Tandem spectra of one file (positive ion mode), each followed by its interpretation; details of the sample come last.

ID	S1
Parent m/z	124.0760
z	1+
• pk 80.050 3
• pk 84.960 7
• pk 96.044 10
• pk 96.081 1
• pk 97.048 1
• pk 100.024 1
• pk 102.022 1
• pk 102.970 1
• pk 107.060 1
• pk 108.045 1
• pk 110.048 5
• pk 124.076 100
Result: Precursor loses C2H4 to 96.044. Ion C7H10NO+, likely [M+H]+ of C7H9NO; structure open. Retention time: 18 s.

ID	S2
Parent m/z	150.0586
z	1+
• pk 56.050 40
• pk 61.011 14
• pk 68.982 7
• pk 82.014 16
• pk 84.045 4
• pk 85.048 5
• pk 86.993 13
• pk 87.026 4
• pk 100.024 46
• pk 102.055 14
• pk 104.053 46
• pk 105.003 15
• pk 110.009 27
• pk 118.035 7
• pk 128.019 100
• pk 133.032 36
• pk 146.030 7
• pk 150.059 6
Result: Precursor loses NH3 to 133.032, CH2O2 to 104.053, CH4S to 102.055. The ion is C5H12NO2S+. Much of the strong signal is not assigned to this ion. Retention time: 18 s.

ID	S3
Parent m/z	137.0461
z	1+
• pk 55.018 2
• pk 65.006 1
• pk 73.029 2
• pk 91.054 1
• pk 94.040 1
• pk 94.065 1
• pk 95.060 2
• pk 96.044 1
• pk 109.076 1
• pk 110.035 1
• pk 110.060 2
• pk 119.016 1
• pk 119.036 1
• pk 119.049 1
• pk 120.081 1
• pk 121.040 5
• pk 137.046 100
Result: Precursor loses H2O to 119.036, HCN to 110.035, HNCO to 94.040. The ion is C5H5N4O+. Retention time: 18 s.

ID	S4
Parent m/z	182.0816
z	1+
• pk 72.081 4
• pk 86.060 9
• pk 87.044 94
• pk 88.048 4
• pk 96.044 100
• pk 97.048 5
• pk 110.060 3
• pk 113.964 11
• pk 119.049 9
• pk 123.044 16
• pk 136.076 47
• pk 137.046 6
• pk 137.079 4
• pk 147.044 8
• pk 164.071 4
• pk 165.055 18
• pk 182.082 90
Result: Precursor loses NH3 to 165.055, CH2O2 to 136.076. Tentatively Tyrosine, NC(Cc1ccc(O)cc1)C(=O)O (C9H11NO3, [M+H]+). Retention time: 19 s.
Chance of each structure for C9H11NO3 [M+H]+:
Tyrosine, NC(Cc1ccc(O)cc1)C(=O)O: 0.67
none of these: 0.33

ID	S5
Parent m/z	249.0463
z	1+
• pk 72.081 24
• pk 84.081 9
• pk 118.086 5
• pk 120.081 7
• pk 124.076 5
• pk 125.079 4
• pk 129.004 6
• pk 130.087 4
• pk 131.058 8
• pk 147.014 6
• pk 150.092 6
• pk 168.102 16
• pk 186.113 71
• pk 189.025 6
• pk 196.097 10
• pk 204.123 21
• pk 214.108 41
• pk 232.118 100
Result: No confident formula. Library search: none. Retention time: 19 s.

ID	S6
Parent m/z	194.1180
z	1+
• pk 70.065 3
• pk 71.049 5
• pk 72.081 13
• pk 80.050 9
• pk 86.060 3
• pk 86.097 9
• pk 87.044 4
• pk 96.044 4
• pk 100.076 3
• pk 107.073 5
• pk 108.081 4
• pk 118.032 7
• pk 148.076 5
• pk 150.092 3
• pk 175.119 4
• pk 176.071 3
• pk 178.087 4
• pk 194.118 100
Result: Precursor loses C2H6O to 148.076. Best ion formula, uncertain: C11H16NO2+. Retention time: 20 s.

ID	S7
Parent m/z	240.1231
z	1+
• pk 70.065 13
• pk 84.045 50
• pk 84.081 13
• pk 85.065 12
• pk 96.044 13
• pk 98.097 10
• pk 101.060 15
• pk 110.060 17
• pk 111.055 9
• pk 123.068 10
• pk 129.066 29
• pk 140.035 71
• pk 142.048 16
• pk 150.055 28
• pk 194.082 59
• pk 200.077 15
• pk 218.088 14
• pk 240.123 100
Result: Precursor loses C2H6O to 194.082. Ion C12H18NO4+, likely [M+H]+ of C12H17NO4; structure open. Retention time: 20 s.

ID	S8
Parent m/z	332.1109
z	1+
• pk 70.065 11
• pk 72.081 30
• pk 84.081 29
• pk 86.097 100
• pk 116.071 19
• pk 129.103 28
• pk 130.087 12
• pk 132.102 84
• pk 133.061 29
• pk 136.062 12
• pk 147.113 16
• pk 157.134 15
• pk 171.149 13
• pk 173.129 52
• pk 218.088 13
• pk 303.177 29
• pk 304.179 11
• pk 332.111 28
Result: By mass alone: 173.129 C8H17N2O2+, 132.102 C6H14NO2+, 86.097 C5H12N+, 84.081 C5H10N+, 72.081 C4H10N+. Possible markers: 86.097 (leucine or isoleucine immonium), 84.081 (lysine or pipecolate immonium). No confident formula. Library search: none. Retention time: 22 s.

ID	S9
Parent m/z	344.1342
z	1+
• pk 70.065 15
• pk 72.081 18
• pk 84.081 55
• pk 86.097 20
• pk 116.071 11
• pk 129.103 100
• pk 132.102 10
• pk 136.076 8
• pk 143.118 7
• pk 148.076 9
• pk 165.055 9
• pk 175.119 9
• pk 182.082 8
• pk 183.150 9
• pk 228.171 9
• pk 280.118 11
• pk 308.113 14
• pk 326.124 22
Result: Precursor loses H2O to 326.124, 2 H2O to 308.113, CH2O2 + H2O to 280.118. The ion is C15H22NO8+. Likely class: Carboxylic acids and derivatives. Retention time: 22 s.

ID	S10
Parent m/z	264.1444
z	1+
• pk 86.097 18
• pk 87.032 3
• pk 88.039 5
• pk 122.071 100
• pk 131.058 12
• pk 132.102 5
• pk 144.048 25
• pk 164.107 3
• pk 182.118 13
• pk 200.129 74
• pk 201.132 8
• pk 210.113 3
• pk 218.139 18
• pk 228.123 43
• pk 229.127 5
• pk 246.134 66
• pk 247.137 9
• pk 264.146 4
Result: Precursor loses H2O to 246.134, 2 H2O to 228.123, CH2O2 to 218.139, CH2O2 + H2O to 200.129. Ion C11H22NO6+, likely [M+H]+ of C11H21NO6; structure open. Likely class: Carboxylic acids and derivatives. Retention time: 23 s.
Chance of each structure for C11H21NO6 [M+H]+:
CC(C)CC(NCC(=O)C(O)C(O)CO)C(=O)O: 0.19
CC(C)CC(NCC1(O)OCC(O)C1O)C(=O)O (in silico): 0.06
none of these: 0.75

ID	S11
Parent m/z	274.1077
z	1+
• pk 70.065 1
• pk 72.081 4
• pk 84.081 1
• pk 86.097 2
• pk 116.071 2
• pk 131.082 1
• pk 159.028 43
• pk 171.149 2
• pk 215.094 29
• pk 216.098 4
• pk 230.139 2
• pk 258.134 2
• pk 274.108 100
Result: Best ion formula, uncertain: C15H16NO4+. This spectrum alone may not be enough to confirm it. Retention time: 24 s.

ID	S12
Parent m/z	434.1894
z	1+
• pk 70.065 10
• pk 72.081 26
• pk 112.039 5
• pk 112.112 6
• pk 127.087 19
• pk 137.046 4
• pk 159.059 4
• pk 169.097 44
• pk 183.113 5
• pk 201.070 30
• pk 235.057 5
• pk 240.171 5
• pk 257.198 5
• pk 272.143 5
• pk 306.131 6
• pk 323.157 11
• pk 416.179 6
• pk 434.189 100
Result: Precursor loses H2O to 416.179. Ion C17H32N5O4S2+, likely [M+H]+ of C17H31N5O4S2; structure open. Likely class: Carboxylic acids and derivatives. Retention time: 24 s.

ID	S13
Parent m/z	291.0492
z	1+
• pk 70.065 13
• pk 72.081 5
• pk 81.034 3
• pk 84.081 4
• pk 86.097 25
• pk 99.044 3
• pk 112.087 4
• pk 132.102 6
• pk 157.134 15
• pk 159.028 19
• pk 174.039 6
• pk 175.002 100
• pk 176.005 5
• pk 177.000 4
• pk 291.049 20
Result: Tentatively Deoxyinosine, O=c1[nH]cnc2c1ncn2C1CC(O)C(CO)O1 (C10H12N4O4, [M+K]+). Retention time: 24 s.
Chance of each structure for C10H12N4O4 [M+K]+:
Deoxyinosine, O=c1[nH]cnc2c1ncn2C1CC(O)C(CO)O1: 0.55
none of these: 0.45

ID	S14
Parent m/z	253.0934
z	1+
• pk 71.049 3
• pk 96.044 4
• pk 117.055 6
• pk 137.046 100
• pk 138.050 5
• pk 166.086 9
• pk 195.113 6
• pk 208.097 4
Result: [M+H]+ of C10H12N4O4; probably Deoxyinosine, O=c1[nH]cnc2c1ncn2C1CC(O)C(CO)O1 or a near isomer. Likely class: Purine nucleosides. Retention time: 25 s.
Chance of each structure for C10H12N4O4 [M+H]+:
Deoxyinosine, O=c1[nH]cnc2c1ncn2C1CC(O)C(CO)O1: 0.37
none of these: 0.63

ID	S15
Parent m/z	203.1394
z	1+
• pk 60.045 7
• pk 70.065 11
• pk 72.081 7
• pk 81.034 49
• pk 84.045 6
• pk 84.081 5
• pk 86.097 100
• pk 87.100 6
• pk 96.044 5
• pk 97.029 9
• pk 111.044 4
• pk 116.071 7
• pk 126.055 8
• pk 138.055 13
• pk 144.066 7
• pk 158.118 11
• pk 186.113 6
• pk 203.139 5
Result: Precursor loses CH3NO to 158.118. Ion C9H19N2O3+, likely [M+H]+ of C9H18N2O3; structure open. Retention time: 26 s.

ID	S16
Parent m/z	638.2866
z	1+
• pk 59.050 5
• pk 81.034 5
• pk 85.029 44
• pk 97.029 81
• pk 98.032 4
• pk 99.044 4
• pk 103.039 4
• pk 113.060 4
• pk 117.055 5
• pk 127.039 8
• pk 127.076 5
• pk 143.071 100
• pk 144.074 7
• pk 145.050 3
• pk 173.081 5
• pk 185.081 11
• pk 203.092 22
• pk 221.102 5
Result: Ion C24H48NO18+, likely [M+NH4]+ of C24H44O18; structure open. Likely class: Organooxygen compounds. Retention time: 26 s.

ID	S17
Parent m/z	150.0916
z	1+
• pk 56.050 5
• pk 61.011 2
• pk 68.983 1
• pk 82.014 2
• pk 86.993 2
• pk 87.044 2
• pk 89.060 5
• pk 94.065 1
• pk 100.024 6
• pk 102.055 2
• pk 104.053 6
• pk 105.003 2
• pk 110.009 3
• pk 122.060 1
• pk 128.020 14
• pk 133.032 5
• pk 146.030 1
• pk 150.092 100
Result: Best ion formula, uncertain: C9H12NO+. This scan alone may not settle the call. Retention time: 27 s.

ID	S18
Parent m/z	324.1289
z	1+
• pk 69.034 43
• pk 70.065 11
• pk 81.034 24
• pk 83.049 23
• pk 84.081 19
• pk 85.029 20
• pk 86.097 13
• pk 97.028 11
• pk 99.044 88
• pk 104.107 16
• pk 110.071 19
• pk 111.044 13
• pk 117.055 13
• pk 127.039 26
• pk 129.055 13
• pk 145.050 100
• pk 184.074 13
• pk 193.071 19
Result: Ion C12H22NO9+, likely [M+NH4]+ of C12H18O9; structure open. Retention time: 27 s.

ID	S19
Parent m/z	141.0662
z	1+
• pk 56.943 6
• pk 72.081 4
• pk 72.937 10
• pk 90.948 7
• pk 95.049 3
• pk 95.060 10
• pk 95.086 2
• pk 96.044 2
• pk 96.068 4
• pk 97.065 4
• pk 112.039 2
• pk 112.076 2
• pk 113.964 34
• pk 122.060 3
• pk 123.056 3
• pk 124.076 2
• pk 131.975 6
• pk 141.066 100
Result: Precursor loses CH2O2 to 95.060. Best ion formula, uncertain: C6H9N2O2+. Retention time: 27 s.

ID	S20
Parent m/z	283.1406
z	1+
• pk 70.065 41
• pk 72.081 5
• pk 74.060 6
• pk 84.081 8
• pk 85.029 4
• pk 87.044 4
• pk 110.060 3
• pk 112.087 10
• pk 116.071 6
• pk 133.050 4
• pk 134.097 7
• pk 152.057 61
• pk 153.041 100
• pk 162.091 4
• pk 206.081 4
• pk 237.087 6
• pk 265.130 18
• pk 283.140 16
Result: Precursor loses H2O to 265.130. Best ion formula, uncertain: C12H19N4O4+. Retention time: 28 s.

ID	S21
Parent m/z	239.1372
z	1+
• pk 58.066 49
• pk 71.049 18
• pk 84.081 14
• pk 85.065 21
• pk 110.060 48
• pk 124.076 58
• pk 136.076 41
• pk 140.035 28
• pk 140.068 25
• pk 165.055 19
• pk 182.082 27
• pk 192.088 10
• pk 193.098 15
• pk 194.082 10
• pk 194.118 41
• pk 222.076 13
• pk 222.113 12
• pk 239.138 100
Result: Best ion formula, uncertain: C10H20N2NaO3+. This scan alone may not settle the call. Retention time: 28 s.

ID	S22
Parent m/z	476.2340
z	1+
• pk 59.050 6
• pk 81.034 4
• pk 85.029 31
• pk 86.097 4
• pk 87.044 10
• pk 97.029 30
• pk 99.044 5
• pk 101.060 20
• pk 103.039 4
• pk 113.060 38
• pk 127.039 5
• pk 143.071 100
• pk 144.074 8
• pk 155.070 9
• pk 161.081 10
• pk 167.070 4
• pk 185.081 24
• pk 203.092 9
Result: Ion C18H38NO13+, likely [M+NH4]+ of C18H34O13; structure open. Retention time: 29 s.

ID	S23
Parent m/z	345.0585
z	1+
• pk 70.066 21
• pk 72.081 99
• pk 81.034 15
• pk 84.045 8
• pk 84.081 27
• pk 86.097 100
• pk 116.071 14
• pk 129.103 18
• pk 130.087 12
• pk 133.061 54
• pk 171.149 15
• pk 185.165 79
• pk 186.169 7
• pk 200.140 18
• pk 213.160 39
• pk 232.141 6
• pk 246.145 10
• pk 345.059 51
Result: By mass alone: 129.103 C6H13N2O+, 86.097 C5H12N+, 84.081 C5H10N+, 72.081 C4H10N+, 70.066 C4H8N+. Possible markers: 86.097 (leucine or isoleucine immonium), 84.081 (lysine or pipecolate immonium), 70.066 (proline immonium). No confident formula. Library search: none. Retention time: 30 s.

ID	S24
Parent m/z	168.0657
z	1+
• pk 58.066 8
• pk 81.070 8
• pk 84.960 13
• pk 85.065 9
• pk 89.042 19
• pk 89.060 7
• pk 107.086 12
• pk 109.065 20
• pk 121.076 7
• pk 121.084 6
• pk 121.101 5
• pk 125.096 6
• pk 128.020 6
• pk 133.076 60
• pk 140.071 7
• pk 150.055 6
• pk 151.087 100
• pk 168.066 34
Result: Best ion formula, uncertain: C8H10NO3+. Much of the strong signal is not assigned to this ion. Retention time: 30 s.

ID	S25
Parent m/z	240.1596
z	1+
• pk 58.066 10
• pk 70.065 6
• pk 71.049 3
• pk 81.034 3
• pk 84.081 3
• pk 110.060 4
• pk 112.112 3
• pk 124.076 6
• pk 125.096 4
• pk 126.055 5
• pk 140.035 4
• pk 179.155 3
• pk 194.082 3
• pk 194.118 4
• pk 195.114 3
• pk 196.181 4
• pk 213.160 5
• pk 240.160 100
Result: Precursor loses C2H6O to 194.118. Best ion formula, uncertain: C13H22NO3+. Retention time: 30 s.

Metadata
Organism or sample type: Homo sapiens
Mass spectrometer: Q Exactive
Study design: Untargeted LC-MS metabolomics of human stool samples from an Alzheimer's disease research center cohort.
Sample metadata: material: stool
Data set: U19 Stanford ADRC Samples
Accession: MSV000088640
